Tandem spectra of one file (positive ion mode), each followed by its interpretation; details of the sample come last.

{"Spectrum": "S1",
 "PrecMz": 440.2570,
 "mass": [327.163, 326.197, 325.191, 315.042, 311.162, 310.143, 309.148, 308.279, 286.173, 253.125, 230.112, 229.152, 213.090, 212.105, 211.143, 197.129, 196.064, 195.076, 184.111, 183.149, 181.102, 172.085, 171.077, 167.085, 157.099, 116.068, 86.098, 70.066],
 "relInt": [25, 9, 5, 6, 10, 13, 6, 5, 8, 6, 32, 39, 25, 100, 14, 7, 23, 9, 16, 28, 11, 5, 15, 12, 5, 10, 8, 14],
 "ion": ["", "", "C20H25N2O2+", "", "C20H23O3+", "C19H20NO3+", "C20H21O3+", "", "C13H24N3O4+", "C17H17O2+", "C9H16N3O4+", "", "C14H13O2+", "C14H14NO+", "C11H19N2O2+", "C10H17N2O2+", "", "C9H11N2O3+", "C13H14N+", "C10H19N2O+", "C14H13+", "", "C7H11N2O3+", "C13H11+", "C12H13+", "", "", "C4H8N+"]}
ID: Best ion formula, uncertain: C25H34N3O4+. May be an in-source fragment. Eluted at 123 s.

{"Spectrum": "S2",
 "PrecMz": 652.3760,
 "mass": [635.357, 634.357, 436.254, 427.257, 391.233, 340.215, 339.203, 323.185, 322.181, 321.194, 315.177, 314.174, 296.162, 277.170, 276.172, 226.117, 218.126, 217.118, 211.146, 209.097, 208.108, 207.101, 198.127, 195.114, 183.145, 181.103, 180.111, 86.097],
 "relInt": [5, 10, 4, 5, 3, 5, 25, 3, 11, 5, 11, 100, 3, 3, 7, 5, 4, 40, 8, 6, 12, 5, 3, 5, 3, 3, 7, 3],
 "ion": ["", "C30H48N7O8+", "", "", "", "", "", "", "", "", "", "", "", "", "", "", "C7H16N5O3+", "", "", "", "C10H14N3O2+", "", "", "C10H15N2O2+", "", "", "", ""]}
ID: C30H50N7O9+; most likely C30H49N7O9 as [M+H]+. No structure assigned. Likely class: Polypeptides. Eluted at 127 s.
Structure candidates for C30H49N7O9 [M+H]+, most likely first: CC(C)CC(NC(=O)C1CCCN1C(=O)C(N)CCC(N)=O)C(=O)N1CCCC1C(=O)N1CCCC1C(=O)NC(C(=O)O)C(C)O (in silico) (13%); none of these (87%)

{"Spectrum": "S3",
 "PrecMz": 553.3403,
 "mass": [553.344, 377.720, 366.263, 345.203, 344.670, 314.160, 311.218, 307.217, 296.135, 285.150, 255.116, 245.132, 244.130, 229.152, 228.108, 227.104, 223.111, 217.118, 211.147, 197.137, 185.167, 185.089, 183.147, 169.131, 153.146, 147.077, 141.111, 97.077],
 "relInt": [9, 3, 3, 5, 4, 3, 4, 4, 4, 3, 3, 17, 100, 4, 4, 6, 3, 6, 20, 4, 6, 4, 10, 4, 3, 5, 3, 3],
 "ion": ["", "", "", "", "", "", "", "", "", "", "", "", "", "", "", "", "", "", "C16H19+", "", "", "", "", "", "", "C5H11N2O3+", "", ""]}
ID: C26H45N6O7+; most likely C26H44N6O7 as [M+H]+. No structure assigned. Eluted at 127 s.
Structure candidates for C26H44N6O7 [M+H]+, most likely first: CC(C)CC(N)C(=O)N1CCCC1C(=O)NC(C(=O)N1CCCC1C(=O)NC(CCC(N)=O)C(=O)O)C(C)C (51%); CCC(C)C(N)C(=O)N1CCCC1C(=O)NC(C(=O)N1CCCC1C(=O)NC(CCC(N)=O)C(=O)O)C(C)C (in silico) (4%); none of these (45%)

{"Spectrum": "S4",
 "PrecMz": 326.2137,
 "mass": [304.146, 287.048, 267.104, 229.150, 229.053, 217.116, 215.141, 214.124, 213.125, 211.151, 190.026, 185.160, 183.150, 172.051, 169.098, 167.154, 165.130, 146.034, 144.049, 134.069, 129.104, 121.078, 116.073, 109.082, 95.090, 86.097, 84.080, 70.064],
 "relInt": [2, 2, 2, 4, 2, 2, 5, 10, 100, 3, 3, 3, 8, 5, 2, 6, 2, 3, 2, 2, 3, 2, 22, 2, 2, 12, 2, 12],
 "ion": ["", "", "", "", "", "", "C15H19O+", "C14H16NO+", "C15H17O+", "", "", "", "", "", "", "", "", "", "", "", "", "", "", "", "", "C5H12N+", "", "C4H8N+"]}
ID: Best ion formula, uncertain: C21H28NO2+. A better scan would help confirm this. Eluted at 122 s.

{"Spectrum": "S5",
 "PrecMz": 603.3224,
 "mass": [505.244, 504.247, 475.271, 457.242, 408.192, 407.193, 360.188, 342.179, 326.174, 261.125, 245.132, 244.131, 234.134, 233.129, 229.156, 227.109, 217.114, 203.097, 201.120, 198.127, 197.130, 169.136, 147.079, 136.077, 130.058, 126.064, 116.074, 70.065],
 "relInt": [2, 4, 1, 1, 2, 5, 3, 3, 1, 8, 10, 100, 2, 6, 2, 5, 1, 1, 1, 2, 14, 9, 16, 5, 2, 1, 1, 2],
 "ion": ["", "C24H34N5O7+", "", "", "", "", "", "", "", "", "", "", "", "C13H17N2O2+", "", "", "", "", "", "", "C10H17N2O2+", "", "", "C8H10NO+", "", "", "", ""]}
ID: [M+H]+ of C29H42N6O8; probably CC(C)C(N)C(=O)N1CCCC1C(=O)NC(Cc1ccc(O)cc1)C(=O)N1CCCC1C(=O)NC(CCC(N)=O)C(=O)O or a near isomer. Likely class: Polypeptides. Eluted at 127 s.
Structure candidates for C29H42N6O8 [M+H]+, most likely first: CC(C)C(N)C(=O)N1CCCC1C(=O)NC(Cc1ccc(O)cc1)C(=O)N1CCCC1C(=O)NC(CCC(N)=O)C(=O)O (78%); none of these (22%)

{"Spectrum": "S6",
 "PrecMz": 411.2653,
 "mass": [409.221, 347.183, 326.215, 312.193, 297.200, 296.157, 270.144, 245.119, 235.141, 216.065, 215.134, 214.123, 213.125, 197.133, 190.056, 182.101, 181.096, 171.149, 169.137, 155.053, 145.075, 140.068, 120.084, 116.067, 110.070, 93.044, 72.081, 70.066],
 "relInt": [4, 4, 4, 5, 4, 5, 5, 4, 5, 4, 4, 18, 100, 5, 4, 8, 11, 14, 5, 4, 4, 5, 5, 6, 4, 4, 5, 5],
 "ion": ["", "", "", "C15H26N3O4+", "", "C14H22N3O4+", "C12H20N3O4+", "", "", "", "", "C14H16NO+", "", "C15H17+", "", "", "C9H13N2O2+", "C9H19N2O+", "", "", "C9H9N2+", "", "", "", "", "", "C4H10N+", "C4H8N+"]}
ID: Tentatively CC(C)C(N)C(=O)NC(C(=O)N1CCCC1C(=O)N1CCCC1C(=O)O)C(C)C or a related isomer (C20H34N4O5, [M+H]+). A better scan would help confirm this. Eluted at 127 s.
Structure candidates for C20H34N4O5 [M+H]+, most likely first: CC(C)C(N)C(=O)NC(C(=O)N1CCCC1C(=O)N1CCCC1C(=O)O)C(C)C (62%); CC(C)C(N)C(=O)N1CCCC1C(=O)OC(=O)C1CCCN1C(=O)C(N)C(C)C (6%); none of these (32%)

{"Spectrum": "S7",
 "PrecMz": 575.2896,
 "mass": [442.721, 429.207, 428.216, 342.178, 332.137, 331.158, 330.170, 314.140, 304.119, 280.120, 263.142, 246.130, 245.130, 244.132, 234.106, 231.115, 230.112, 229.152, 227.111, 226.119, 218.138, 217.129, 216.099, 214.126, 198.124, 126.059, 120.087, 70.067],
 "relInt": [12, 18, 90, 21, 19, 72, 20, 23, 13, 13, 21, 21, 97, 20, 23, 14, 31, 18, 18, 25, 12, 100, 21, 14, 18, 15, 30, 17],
 "ion": ["", "", "", "", "", "", "C19H24NO4+", "", "", "", "", "C18H16N+", "", "", "C8H16N3O5+", "", "", "C11H21N2O3+", "", "C10H16N3O3+", "", "C8H17N4O3+", "", "", "C9H16N3O2+", "", "", ""]}
ID: Tentatively NC(=O)CCC(NC(=O)C1CCCN1C(=O)C1CCCN1C(=O)C(N)Cc1ccccc1)C(=O)NC(CO)C(=O)O or a related isomer (C27H38N6O8, [M+H]+). Likely class: Polypeptides. A better scan would help confirm this. Eluted at 127 s.
Structure candidates for C27H38N6O8 [M+H]+, most likely first: NC(=O)CCC(NC(=O)C1CCCN1C(=O)C1CCCN1C(=O)C(N)Cc1ccccc1)C(=O)NC(CO)C(=O)O (65%); none of these (35%)

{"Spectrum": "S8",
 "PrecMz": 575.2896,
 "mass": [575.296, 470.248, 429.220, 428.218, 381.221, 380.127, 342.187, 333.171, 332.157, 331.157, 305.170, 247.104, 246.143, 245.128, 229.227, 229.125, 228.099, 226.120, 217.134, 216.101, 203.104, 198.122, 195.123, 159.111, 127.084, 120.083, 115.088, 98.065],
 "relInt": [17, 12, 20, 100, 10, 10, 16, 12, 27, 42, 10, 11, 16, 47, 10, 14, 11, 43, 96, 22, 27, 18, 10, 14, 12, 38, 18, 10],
 "ion": ["", "C22H36N3O8+", "", "", "", "", "", "", "", "", "", "C8H15N4O5+", "C10H20N3O4+", "C14H17N2O2+", "C13H29N2O+", "", "C9H14N3O4+", "", "C13H17N2O+", "C13H14NO2+", "", "", "", "", "", "", "C5H11N2O+", ""]}
ID: Tentatively NC(=O)CCC(NC(=O)C1CCCN1C(=O)C1CCCN1C(=O)C(N)Cc1ccccc1)C(=O)NC(CO)C(=O)O or a related isomer (C27H38N6O8, [M+H]+). A better scan would help confirm this. Eluted at 121 s.
Structure candidates for C27H38N6O8 [M+H]+, most likely first: NC(=O)CCC(NC(=O)C1CCCN1C(=O)C1CCCN1C(=O)C(N)Cc1ccccc1)C(=O)NC(CO)C(=O)O (57%); none of these (43%)

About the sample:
Sample origin: Pseudomonas aeruginosa
Instrument: microTOF LC
Preparation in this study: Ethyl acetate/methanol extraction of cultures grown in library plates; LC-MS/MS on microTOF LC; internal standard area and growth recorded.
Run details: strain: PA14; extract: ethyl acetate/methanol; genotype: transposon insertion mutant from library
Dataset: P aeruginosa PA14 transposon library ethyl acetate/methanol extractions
Keywords: proteomics
MassIVE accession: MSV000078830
